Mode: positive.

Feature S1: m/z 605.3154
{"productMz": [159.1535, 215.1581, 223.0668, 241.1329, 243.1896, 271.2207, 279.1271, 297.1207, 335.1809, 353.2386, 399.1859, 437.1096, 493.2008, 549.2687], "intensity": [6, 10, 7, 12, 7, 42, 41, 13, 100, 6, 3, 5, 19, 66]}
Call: The ion is C33H51O6P2+. This scan alone may not settle the call. Retention time: 20.3 min.

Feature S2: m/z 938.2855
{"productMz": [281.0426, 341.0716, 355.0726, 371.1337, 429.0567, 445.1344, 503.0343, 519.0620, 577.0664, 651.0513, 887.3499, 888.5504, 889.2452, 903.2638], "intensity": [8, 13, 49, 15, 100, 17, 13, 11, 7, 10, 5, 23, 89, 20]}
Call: Likely siloxane background ion. This scan alone may not settle the call. Estimated probability 0.93. Retention time: 20.3 min.

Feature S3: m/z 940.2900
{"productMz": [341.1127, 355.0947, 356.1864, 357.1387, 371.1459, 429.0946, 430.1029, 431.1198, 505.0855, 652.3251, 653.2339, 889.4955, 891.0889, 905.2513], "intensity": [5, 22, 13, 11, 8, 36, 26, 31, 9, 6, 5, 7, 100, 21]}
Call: Likely siloxane background ion. This scan alone may not settle the call. Estimated probability 0.92. Retention time: 20.3 min.

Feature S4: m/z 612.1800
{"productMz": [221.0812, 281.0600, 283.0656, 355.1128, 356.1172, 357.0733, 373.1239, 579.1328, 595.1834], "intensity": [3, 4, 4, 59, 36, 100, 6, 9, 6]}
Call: Likely siloxane background ion. This scan alone may not settle the call. Estimated probability 0.93. Retention time: 20.3 min.

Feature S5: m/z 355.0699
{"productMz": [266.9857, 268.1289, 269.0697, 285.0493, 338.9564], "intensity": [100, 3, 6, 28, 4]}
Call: Likely siloxane background ion. This scan alone may not settle the call. Estimated probability 0.93. Retention time: 20.4 min.

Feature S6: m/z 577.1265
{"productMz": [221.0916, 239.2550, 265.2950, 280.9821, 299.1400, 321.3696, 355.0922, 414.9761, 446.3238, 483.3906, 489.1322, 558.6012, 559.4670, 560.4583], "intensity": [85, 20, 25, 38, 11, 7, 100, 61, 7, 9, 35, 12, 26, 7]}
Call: Likely siloxane background ion. This scan alone may not settle the call. Estimated probability 0.93. Retention time: 20.4 min.

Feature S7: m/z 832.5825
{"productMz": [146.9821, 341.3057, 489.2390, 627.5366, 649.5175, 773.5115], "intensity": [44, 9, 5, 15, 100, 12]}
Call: Losses from the precursor: C3H9N to 773.5115. Fragments: 773.5115 C43H75NaO8P+, 341.3057 C21H41O3+, 146.9821 C2H5NaO4P+. A weak lead: PC 38:4, C46H84NO8P, [M+Na]+. Estimated probability 0.50. Retention time: 20.5 min.

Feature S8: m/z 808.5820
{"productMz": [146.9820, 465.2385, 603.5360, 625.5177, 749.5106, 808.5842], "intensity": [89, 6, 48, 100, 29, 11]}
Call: Losses from the precursor: C3H9N to 749.5106. Peaks explained: 749.5106 C41H75NaO8P+, 465.2385 C23H39NaO6P+, 146.9820 C2H5NaO4P+. Tentative composition C44H84NNaO8P+. Class: Glycerophospholipids. Estimated probability 0.64. Retention time: 20.7 min.

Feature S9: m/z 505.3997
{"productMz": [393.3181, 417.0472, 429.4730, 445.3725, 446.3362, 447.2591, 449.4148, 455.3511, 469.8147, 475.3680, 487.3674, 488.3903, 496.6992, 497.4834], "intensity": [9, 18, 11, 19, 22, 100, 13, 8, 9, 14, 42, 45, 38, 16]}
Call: Tentative composition C30H53N2O4+. This scan alone may not settle the call. Retention time: 20.8 min.

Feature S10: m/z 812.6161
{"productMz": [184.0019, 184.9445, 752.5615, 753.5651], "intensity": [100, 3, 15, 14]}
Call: A weak lead: PC 38:3, C46H86NO8P, [M+H]+. This scan alone may not settle the call. Estimated probability 0.62. Retention time: 20.8 min.

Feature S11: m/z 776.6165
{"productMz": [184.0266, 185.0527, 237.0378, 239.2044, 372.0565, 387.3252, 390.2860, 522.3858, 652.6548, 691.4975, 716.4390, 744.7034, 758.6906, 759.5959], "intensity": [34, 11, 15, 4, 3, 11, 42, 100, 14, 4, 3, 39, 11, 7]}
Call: The ion is C43H87NO8P+. This scan alone may not settle the call. Retention time: 21.0 min.

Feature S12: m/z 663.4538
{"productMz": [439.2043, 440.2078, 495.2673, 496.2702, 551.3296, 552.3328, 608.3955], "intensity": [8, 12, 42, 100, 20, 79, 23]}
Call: [M+H]+ of C42H63O4P, probably Tris(2,4-di-tert-butylphenyl)phosphate, CC(C)(C)c1ccc(OP(=O)(Oc2ccc(C(C)(C)C)cc2C(C)(C)C)Oc2ccc(C(C)(C)C)cc2C(C)(C)C)c(C(C)(C)C)c1. Class: Organic phosphoric acids and derivatives. Estimated probability 0.71. Retention time: 21.0 min.
Candidates for C42H63O4P [M+H]+, with the chance of each: Tris(2,4-di-tert-butylphenyl)phosphate, CC(C)(C)c1ccc(OP(=O)(Oc2ccc(C(C)(C)C)cc2C(C)(C)C)Oc2ccc(C(C)(C)C)cc2C(C)(C)C)c(C(C)(C)C)c1 (0.71) | something else (0.29)

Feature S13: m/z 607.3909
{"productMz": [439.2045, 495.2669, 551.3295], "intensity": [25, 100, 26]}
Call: Losses from the precursor: C4H8 to 551.3295. Likely formula C38H55O4P ([M+H]+, ion C38H56O4P+). Class: Organic phosphoric acids and derivatives. Estimated probability 0.88. Retention time: 21.0 min.
Candidates for C38H55O4P [M+H]+, with the chance of each: CC(C)(C)c1ccc(OP(=O)(Oc2ccc(C(C)(C)C)cc2C(C)(C)C)Oc2ccc(C(C)(C)C)cc2C(C)(C)C)cc1 (in silico) (0.16) | (2-tert-butylphenyl) bis(2,4-ditert-butylphenyl) phosphate, CC(C)(C)c1ccc(OP(=O)(Oc2ccccc2C(C)(C)C)Oc2ccc(C(C)(C)C)cc2C(C)(C)C)c(C(C)(C)C)c1 (0.04) | something else (0.80)

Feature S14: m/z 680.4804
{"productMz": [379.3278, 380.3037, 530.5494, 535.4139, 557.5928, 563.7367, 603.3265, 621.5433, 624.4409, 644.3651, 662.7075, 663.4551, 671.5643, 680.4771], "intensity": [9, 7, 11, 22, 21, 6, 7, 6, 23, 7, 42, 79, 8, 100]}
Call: Losses from the precursor: NH3 to 663.4551. Tentative composition C42H67NO4P+. Another ion of the same compound would help confirm this. Retention time: 21.0 min.

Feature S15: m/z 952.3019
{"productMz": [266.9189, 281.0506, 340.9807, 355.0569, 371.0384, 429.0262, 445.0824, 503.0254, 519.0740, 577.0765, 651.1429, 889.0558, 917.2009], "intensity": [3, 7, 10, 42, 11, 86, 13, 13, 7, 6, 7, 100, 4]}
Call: Likely siloxane background ion. This scan alone may not settle the call. Estimated probability 0.93. Retention time: 21.1 min.

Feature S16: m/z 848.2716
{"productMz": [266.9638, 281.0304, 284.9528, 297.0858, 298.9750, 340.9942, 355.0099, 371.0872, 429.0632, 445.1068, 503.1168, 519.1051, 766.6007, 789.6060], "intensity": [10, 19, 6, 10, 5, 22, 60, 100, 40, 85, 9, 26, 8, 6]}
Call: Likely siloxane background ion. This scan alone may not settle the call. Estimated probability 0.93. Retention time: 21.2 min.

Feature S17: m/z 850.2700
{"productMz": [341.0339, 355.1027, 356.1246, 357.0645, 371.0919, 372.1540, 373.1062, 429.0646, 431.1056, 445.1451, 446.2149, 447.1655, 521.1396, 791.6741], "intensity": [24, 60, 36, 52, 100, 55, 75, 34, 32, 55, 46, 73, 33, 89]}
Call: Likely siloxane background ion. This scan alone may not settle the call. Estimated probability 0.93. Retention time: 21.2 min.

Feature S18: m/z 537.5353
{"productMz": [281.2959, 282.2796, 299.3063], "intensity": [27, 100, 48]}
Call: Fragments: 299.3063 C18H39N2O+, 282.2796 C18H36NO+, 281.2959 C18H37N2+. [M+H]+ of C34H68N2O2; a weak lead is N-[2-(hexadecanoylamino)ethyl]hexadecanamide, CCCCCCCCCCCCCCCC(=O)NCCNC(=O)CCCCCCCCCCCCCCC or something close to it. Class: Fatty Acyls. Estimated probability 0.57. Retention time: 21.3 min.
Candidates for C34H68N2O2 [M+H]+, with the chance of each: N-[2-(hexadecanoylamino)ethyl]hexadecanamide, CCCCCCCCCCCCCCCC(=O)NCCNC(=O)CCCCCCCCCCCCCCC (0.57) | CCCCCCCCCCCCCCCCCC(=O)NCCNC(=O)CCCCCCCCCCCCC (in silico) (0.04) | something else (0.39)

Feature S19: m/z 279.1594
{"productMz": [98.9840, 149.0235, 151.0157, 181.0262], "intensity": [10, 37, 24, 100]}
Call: Likely formula C16H22O4 ([M+H]+, ion C16H23O4+). Much of the strong signal is not assigned to this ion. Retention time: 21.4 min.

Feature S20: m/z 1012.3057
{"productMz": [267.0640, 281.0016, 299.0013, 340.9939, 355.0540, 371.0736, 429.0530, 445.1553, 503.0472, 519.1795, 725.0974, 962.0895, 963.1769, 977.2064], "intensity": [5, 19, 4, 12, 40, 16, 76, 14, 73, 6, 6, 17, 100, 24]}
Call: Likely siloxane background ion. This scan alone may not settle the call. Estimated probability 0.93. Retention time: 21.5 min.

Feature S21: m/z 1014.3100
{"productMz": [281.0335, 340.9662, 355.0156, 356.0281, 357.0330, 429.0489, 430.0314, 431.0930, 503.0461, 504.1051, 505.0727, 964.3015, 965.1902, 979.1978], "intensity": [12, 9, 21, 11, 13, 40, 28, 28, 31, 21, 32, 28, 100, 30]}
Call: Likely siloxane background ion. This scan alone may not settle the call. Estimated probability 0.93. Retention time: 21.5 min.

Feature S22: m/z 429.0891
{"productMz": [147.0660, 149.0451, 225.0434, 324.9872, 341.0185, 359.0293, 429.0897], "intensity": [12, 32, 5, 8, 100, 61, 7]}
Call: Likely siloxane background ion. Estimated probability 0.95. Retention time: 21.6 min.

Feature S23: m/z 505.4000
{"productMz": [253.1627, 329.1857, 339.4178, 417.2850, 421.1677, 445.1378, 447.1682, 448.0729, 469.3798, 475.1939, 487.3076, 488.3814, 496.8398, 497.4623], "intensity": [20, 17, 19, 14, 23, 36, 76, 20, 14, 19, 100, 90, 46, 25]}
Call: Losses from the precursor: 2 H2O to 469.3798. Tentative composition C30H53N2O4+. This scan alone may not settle the call. Retention time: 21.7 min.

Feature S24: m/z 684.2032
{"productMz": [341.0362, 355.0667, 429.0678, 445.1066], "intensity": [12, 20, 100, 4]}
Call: Likely siloxane background ion. This scan alone may not settle the call. Estimated probability 0.93. Retention time: 21.8 min.

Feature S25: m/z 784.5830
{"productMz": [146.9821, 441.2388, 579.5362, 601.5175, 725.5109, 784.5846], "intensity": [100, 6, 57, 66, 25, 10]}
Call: Losses from the precursor: C3H9N to 725.5109. Fragments: 725.5109 C39H75NaO8P+, 441.2388 C21H39NaO6P+, 146.9821 C2H5NaO4P+. Tentative composition C42H84NNaO8P+. Class: Glycerophospholipids. Estimated probability 0.63. Retention time: 21.8 min.

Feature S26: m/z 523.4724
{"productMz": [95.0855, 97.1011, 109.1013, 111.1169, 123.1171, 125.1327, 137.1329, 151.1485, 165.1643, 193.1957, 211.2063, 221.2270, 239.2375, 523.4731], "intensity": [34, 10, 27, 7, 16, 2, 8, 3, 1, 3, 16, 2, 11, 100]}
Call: Main product ions: 211.2063 C14H27O+, 109.1013 C8H13+, 95.0855 C7H11+. Tentative composition C33H63O4+. Retention time: 21.8 min.

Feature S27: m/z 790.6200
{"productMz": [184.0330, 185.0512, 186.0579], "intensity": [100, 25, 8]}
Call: Tentative composition C47H84NO8+. This scan alone may not settle the call. Much of the strong signal is not assigned to this ion. Retention time: 21.9 min.

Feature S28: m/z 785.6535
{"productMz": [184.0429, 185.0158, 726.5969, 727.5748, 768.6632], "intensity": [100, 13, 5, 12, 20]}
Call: A weak lead: SM 40:2;O2, C45H89N2O6P, [M+H]+. Estimated probability 0.57. Retention time: 21.9 min.

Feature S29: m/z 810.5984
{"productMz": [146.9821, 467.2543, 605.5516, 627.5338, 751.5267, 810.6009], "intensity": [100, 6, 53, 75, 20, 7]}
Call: Losses from the precursor: C3H9N to 751.5267. The ion is C44H86NNaO8P+. This scan alone may not settle the call. Estimated probability 0.92. Retention time: 21.9 min.

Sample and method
Organism or sample type: Homo sapiens
Acquired on: LTQ Velos ETD
Sample: method: LC-MS/MS lipidomics, positive mode; clinical group: reference population, no known metabolic disease; material: cerebrospinal fluid
Project: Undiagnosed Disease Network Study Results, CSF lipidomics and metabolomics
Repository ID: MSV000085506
